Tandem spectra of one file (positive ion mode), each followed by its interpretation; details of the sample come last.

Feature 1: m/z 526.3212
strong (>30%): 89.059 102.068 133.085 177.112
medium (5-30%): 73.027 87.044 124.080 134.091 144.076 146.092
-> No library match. No formula scored well. Fragments with one fitting formula: 146.092 C5H12N3O2+, 89.059 C4H9O2+, 87.044 C4H7O2+. RT 270 s.

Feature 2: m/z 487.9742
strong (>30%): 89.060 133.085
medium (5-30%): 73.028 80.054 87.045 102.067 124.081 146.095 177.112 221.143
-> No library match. No formula scored well. Fragments with one fitting formula: 89.060 C4H9O2+, 87.045 C4H7O2+, 73.028 C3H5O2+. RT 265 s.

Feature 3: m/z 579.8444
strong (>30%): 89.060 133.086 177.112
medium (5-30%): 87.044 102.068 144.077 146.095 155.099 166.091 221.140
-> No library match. No formula scored well. Fragments with one fitting formula: 144.077 C5H10N3O2+, 89.060 C4H9O2+, 87.044 C4H7O2+. RT 251 s.

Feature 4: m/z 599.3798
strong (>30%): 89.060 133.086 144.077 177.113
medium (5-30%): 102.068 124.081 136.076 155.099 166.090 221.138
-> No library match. No formula scored well. Fragments with one fitting formula: 144.077 C5H10N3O2+, 136.076 C8H10NO+, 133.086 C6H13O3+, 89.060 C4H9O2+. RT 253 s.

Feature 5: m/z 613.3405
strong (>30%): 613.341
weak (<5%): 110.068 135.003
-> Best ion formula, uncertain: C26H54NaO14+. This ion alone may not settle the call. RT 213 s.

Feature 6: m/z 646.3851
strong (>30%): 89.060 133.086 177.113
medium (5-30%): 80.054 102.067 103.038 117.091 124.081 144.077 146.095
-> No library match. No formula scored well. Fragments with one fitting formula: 144.077 C5H10N3O2+, 133.086 C6H13O3+, 103.038 C4H7O3+, 89.060 C4H9O2+. RT 259 s.

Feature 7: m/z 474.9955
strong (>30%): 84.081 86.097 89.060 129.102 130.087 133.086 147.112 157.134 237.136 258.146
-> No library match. No formula scored well. Fragments with one fitting formula: 89.060 C4H9O2+, 86.097 C5H12N+, 84.081 C5H10N+. RT 195 s.

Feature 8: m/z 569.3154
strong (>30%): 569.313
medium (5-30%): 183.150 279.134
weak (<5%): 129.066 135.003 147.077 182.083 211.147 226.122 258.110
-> Best ion formula, uncertain: C24H50NaO13+. This ion alone may not settle the call. RT 208 s.

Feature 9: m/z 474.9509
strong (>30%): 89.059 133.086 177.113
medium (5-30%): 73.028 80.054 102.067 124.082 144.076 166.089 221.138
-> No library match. No formula scored well. Fragments with one fitting formula: 144.076 C5H10N3O2+, 89.059 C4H9O2+, 73.028 C3H5O2+. RT 263 s.

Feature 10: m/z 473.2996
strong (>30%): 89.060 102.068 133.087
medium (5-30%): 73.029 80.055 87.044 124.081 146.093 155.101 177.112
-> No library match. No formula scored well. Fragments with one fitting formula: 133.087 C6H13O3+, 89.060 C4H9O2+, 87.044 C4H7O2+, 73.029 C3H5O2+. RT 264 s.

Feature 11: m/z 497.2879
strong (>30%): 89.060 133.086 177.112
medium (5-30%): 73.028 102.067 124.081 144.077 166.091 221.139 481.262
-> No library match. No formula scored well. Fragments with one fitting formula: 144.077 C5H10N3O2+, 89.060 C4H9O2+, 73.028 C3H5O2+. RT 265 s.

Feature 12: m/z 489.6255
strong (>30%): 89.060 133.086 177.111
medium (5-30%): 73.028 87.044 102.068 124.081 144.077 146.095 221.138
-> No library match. No formula scored well. Fragments with one fitting formula: 144.077 C5H10N3O2+, 89.060 C4H9O2+, 87.044 C4H7O2+, 73.028 C3H5O2+. RT 265 s.

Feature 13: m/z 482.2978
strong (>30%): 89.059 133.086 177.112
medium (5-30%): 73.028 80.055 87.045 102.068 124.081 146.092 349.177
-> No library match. No formula scored well. Fragments with one fitting formula: 146.092 C5H12N3O2+, 89.059 C4H9O2+, 87.045 C4H7O2+, 73.028 C3H5O2+. RT 265 s.

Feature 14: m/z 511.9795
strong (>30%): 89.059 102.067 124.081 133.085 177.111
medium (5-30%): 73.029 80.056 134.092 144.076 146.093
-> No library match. No formula scored well. Fragments with one fitting formula: 89.059 C4H9O2+, 73.029 C3H5O2+. RT 268 s.

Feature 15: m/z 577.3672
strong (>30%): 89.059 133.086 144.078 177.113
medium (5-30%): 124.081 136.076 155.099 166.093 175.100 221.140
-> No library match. No formula scored well. Fragments with one fitting formula: 136.076 C8H10NO+, 89.059 C4H9O2+. RT 252 s.

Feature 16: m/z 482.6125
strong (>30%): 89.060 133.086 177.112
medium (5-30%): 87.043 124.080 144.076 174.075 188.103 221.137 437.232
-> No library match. No formula scored well. Fragments with one fitting formula: 144.076 C5H10N3O2+, 89.060 C4H9O2+. RT 263 s.

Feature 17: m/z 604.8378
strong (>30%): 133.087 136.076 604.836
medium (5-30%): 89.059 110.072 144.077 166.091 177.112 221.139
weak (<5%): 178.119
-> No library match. No formula scored well. Fragments with one fitting formula: 136.076 C8H10NO+, 133.087 C6H13O3+, 89.059 C4H9O2+. RT 254 s.

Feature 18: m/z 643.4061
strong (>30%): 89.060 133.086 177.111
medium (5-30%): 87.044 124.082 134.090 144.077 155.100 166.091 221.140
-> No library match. No formula scored well. Fragments with one fitting formula: 144.077 C5H10N3O2+, 89.060 C4H9O2+, 87.044 C4H7O2+. RT 258 s.

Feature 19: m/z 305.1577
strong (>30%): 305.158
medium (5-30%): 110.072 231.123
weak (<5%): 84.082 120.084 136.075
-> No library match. No formula scored well. Fragments with one fitting formula: 84.082 C5H10N+. RT 158 s.

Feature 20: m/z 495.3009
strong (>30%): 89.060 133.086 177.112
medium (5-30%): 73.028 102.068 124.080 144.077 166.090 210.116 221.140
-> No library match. No formula scored well. Fragments with one fitting formula: 144.077 C5H10N3O2+, 89.060 C4H9O2+, 73.028 C3H5O2+. RT 264 s.

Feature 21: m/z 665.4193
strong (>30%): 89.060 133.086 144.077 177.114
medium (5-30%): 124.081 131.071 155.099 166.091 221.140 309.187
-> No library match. No formula scored well. Fragments with one fitting formula: 131.071 C6H11O3+, 89.060 C4H9O2+. RT 260 s.

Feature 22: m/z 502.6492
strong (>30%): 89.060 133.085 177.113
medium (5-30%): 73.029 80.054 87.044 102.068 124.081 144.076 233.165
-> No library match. No formula scored well. Fragments with one fitting formula: 144.076 C5H10N3O2+, 89.060 C4H9O2+, 87.044 C4H7O2+, 73.029 C3H5O2+. RT 267 s.

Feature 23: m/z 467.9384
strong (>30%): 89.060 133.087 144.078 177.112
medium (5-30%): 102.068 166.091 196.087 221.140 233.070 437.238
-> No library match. No formula scored well. Fragments with one fitting formula: 133.087 C6H13O3+, 89.060 C4H9O2+. RT 261 s.

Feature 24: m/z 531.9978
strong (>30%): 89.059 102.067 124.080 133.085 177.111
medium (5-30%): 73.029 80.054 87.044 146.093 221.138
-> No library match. No formula scored well. Fragments with one fitting formula: 146.093 C5H12N3O2+, 89.059 C4H9O2+, 87.044 C4H7O2+, 73.029 C3H5O2+. RT 270 s.

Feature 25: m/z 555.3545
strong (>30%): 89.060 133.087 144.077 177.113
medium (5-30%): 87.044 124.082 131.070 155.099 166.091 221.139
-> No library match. No formula scored well. Fragments with one fitting formula: 133.087 C6H13O3+, 89.060 C4H9O2+, 87.044 C4H7O2+. RT 249 s.

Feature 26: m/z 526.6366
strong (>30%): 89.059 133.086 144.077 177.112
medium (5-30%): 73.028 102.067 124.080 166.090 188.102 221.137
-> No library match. No formula scored well. Fragments with one fitting formula: 144.077 C5H10N3O2+, 89.059 C4H9O2+, 73.028 C3H5O2+. RT 268 s.

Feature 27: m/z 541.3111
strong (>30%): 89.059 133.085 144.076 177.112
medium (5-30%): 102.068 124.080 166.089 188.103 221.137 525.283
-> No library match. No formula scored well. Fragments with one fitting formula: 144.076 C5H10N3O2+, 89.059 C4H9O2+. RT 270 s.

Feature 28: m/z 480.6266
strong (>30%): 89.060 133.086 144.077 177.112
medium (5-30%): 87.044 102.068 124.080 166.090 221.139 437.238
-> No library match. No formula scored well. Fragments with one fitting formula: 144.077 C5H10N3O2+, 89.060 C4H9O2+, 87.044 C4H7O2+. RT 263 s.

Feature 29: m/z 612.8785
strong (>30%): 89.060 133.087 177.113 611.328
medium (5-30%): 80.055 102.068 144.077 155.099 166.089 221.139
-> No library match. No formula scored well. Fragments with one fitting formula: 144.077 C5H10N3O2+, 133.087 C6H13O3+, 89.060 C4H9O2+. RT 255 s.

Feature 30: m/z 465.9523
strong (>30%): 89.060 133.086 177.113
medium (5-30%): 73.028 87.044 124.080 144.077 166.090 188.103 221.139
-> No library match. No formula scored well. Fragments with one fitting formula: 144.077 C5H10N3O2+, 89.060 C4H9O2+, 87.044 C4H7O2+, 73.028 C3H5O2+. RT 261 s.

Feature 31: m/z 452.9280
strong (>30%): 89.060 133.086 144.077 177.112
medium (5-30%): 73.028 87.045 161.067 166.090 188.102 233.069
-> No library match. No formula scored well. Fragments with one fitting formula: 144.077 C5H10N3O2+, 89.060 C4H9O2+, 73.028 C3H5O2+. RT 260 s.

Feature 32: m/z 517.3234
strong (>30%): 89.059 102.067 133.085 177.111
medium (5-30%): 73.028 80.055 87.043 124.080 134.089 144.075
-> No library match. No formula scored well. Fragments with one fitting formula: 89.059 C4H9O2+, 73.028 C3H5O2+. RT 269 s.

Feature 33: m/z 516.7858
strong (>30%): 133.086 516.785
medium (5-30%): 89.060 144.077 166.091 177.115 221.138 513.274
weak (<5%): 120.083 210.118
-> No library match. No formula scored well. Fragments with one fitting formula: 144.077 C5H10N3O2+, 89.060 C4H9O2+. RT 244 s.

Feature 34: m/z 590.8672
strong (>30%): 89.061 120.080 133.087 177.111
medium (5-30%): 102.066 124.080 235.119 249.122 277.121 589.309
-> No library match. No formula scored well. Fragments with one fitting formula: 133.087 C6H13O3+, 120.080 C8H10N+, 102.066 C3H8N3O+, 89.061 C4H9O2+. RT 254 s.

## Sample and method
Species: Homo sapiens
Instrument: maXis
Study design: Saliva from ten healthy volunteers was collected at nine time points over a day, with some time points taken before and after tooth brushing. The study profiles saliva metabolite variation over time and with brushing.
Treatment: before tooth brushing
Extract: methanol
Method: Vials
Time: time point 8
Material: saliva
Title: SEED - Saliva Metabolomics
